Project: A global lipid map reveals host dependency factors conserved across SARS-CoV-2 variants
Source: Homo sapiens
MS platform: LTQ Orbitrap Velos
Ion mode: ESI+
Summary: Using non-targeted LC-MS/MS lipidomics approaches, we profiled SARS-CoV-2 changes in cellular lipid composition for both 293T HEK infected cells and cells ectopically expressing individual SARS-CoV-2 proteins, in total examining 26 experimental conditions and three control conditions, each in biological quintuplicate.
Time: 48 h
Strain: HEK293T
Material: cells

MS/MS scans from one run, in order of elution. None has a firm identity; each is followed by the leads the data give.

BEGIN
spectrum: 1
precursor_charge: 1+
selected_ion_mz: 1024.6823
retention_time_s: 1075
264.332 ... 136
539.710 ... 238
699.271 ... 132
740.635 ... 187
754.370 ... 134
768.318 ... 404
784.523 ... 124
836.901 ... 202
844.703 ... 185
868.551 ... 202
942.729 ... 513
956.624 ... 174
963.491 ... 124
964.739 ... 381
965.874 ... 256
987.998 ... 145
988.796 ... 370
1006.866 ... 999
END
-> Best ion formula, uncertain: C52H98NO18+. This scan alone may not settle the call. Some main peaks are unassigned, so the spectrum may be mixed.

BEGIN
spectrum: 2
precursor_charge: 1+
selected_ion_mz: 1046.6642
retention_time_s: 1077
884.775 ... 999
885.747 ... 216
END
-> Best ion formula, uncertain: C52H97NNaO18+. This ion alone may not settle the call.

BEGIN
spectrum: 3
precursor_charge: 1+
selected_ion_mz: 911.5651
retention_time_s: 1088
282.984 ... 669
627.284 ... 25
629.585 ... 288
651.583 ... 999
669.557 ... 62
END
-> Best ion formula, uncertain: C47H85NaO13P+. This scan alone may not settle the call.

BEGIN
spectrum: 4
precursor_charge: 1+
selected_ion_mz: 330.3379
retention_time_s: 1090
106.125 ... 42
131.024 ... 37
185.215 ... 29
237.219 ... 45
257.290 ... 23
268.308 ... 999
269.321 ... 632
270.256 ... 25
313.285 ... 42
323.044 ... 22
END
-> Best ion formula, uncertain: C20H44NO2+. Some main peaks are unassigned, so the spectrum may be mixed.

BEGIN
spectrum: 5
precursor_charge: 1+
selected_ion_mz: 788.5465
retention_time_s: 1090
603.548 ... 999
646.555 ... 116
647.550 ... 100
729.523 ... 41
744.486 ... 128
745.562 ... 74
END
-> Ion C42H79NO10P+, likely [M+H]+ of C42H78NO10P; structure open. Class: Glycerophospholipids. This scan alone may not settle the call. Confidence 0.84.
Peaks: 744.486 C39H71NO10P+ (C3H8 lost)

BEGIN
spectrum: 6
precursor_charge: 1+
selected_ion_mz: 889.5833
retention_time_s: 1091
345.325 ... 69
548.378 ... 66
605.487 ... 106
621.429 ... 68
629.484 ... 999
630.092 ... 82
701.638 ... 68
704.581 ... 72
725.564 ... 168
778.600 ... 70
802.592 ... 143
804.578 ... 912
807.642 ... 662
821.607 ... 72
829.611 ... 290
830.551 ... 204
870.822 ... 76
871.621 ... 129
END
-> Best ion formula, uncertain: C47H86O13P+. This scan alone may not settle the call.

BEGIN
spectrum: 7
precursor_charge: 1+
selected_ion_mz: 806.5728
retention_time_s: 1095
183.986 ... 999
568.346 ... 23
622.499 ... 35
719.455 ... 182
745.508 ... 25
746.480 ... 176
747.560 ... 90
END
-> Best ion formula, uncertain: C46H81NO8P+. This scan alone may not settle the call. Some main peaks are unassigned, so the spectrum may be mixed.

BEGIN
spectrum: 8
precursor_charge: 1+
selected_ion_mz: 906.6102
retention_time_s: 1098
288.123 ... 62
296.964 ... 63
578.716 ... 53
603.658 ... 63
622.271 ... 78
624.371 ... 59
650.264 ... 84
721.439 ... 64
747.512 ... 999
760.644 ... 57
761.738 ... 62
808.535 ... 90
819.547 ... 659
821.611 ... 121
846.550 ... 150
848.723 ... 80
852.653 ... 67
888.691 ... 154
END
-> Best ion formula, uncertain: C47H89NO13P+. This scan alone may not settle the call.

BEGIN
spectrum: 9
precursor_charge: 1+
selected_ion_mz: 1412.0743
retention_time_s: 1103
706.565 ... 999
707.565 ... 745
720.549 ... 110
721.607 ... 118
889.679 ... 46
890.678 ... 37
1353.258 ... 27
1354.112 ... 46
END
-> Best ion formula, uncertain: C76H153N2O16P2+. This ion alone may not settle the call. Some main peaks are unassigned, so the spectrum may be mixed.

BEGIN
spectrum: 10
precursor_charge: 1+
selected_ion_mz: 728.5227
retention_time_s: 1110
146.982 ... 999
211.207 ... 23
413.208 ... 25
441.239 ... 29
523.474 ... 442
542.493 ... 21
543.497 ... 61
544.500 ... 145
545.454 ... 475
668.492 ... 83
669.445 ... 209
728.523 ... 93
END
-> Ion C38H76NNaO8P+, likely [M+Na]+ of C38H76NO8P; structure open. Confidence 0.90.
Peaks: 146.982 C2H5NaO4P+ | 523.474 C33H63O4+ | 728.523 C38H76NNaO8P+ precursor

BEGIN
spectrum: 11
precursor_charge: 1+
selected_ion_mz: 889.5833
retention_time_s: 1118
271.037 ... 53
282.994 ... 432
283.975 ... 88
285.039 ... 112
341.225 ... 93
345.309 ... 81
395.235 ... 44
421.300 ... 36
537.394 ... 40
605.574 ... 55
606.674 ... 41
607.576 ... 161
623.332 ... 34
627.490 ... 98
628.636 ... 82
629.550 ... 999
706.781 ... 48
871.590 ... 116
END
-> Best ion formula, uncertain: C47H86O13P+.

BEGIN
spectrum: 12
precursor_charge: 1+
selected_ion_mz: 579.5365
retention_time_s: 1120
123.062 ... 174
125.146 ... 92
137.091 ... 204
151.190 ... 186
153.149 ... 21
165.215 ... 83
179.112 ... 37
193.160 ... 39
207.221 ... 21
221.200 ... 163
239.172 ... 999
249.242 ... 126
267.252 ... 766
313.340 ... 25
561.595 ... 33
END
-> Composition C37H71O4+; not identified further. This scan alone may not settle the call. Some main peaks are unassigned, so the spectrum may be mixed.

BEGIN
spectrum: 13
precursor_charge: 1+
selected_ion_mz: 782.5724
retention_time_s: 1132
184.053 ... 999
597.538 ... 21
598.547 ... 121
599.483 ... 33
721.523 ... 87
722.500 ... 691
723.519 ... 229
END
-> Tentatively the lipid PC 36:4 (C44H80NO8P, [M+H]+). Confidence 0.57.

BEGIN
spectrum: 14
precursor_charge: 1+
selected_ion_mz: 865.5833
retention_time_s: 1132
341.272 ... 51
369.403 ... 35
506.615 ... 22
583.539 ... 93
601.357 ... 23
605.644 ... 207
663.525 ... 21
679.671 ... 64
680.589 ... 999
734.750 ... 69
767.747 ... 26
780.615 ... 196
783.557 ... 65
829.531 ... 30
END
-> Tentatively the lipid PI 36:1 (C45H85O13P, [M+H]+). This ion alone may not settle the call. Confidence 0.69.
Peaks: 783.557 C44H80O9P+ (CH6O4 lost)

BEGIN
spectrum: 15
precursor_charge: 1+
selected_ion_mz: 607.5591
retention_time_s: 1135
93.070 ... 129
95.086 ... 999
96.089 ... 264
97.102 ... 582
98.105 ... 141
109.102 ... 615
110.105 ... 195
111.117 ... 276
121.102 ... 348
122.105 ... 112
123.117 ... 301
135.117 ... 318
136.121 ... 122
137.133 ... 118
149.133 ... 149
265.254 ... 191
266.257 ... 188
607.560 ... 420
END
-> Composition C39H73O4+; not identified further. The selected precursor is its M+2 isotope peak. Confidence 0.91.

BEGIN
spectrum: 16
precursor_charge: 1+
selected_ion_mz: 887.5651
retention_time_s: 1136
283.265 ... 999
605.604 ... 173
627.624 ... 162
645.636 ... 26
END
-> Ion C45H85NaO13P+, likely [M+Na]+ of C45H85O13P; structure open. This scan alone may not settle the call. Confidence 0.76.
Peaks: 283.265 C18H35O2+

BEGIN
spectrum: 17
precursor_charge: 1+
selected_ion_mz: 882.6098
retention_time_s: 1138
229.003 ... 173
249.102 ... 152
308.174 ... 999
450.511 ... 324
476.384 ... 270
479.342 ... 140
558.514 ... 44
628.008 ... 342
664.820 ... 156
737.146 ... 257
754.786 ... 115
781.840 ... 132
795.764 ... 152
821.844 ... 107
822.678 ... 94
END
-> Best ion formula, uncertain: C45H89NO13P+. This ion alone may not settle the call.

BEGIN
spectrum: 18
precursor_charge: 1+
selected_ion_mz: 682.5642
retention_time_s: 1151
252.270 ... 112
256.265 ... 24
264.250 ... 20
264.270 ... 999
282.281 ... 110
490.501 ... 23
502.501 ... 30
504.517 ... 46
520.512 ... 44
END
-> Probably HexCer 34:1;O2, C40H77NO8, as [M+H-H2O]+. Confidence 0.81.
Peaks: 252.270 C17H34N+ | 264.270 C18H34N+ | 282.281 C18H36NO+ | 504.517 C34H66NO+ | 520.512 C34H66NO2+

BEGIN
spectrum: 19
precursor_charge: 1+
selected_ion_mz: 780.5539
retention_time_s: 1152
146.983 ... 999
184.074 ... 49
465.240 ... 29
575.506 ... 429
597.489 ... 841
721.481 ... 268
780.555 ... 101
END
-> Ion C42H80NNaO8P+, likely [M+Na]+ of C42H80NO8P; structure open. Class: Glycerophospholipids. Confidence 0.83.
Peaks: 146.983 C2H5NaO4P+ | 575.506 C37H67O4+ | 721.481 C39H71NaO8P+ (C3H9N lost) | 780.555 C42H80NNaO8P+ precursor

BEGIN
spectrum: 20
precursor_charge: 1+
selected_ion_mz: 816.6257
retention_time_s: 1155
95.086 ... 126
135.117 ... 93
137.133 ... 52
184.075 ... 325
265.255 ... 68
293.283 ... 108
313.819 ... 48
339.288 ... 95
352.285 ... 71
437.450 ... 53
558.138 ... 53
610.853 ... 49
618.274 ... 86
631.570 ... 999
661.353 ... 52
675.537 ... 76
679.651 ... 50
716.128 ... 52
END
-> Fragments with one fitting formula: 137.133 C10H17+, 135.117 C10H15+, 95.086 C7H11+. No formula scored well. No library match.

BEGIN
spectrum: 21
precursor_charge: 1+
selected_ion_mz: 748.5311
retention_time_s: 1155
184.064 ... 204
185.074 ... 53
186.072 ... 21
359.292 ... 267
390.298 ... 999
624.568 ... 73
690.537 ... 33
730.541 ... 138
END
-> Composition C43H75NO7P+; not identified further. This scan alone may not settle the call.

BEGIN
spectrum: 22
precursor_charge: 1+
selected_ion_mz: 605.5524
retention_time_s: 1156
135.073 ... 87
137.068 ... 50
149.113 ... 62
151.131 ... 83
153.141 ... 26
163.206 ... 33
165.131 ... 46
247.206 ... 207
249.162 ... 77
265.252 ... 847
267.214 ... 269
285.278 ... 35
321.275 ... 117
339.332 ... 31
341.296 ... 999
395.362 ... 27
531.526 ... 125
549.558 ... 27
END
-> Best ion formula, uncertain: C39H73O4+. Some main peaks are unassigned, so the spectrum may be mixed.

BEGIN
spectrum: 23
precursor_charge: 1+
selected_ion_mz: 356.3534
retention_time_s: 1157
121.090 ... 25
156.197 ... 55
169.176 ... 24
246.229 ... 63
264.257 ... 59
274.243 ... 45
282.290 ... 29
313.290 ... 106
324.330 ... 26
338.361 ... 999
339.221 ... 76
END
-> Best ion formula, uncertain: C22H46NO2+. Some main peaks are unassigned, so the spectrum may be mixed.

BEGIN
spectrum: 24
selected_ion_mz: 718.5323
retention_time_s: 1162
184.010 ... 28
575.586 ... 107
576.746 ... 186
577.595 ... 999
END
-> Best ion formula, uncertain: C39H75NO8P+. The selected precursor is its M+2 isotope peak.

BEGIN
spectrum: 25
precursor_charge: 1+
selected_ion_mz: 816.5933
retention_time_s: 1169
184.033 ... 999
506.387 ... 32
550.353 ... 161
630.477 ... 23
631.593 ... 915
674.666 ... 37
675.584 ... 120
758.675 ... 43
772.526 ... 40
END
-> Best ion formula, uncertain: C48H83NO7P+. This scan alone may not settle the call. Some main peaks are unassigned, so the spectrum may be mixed.
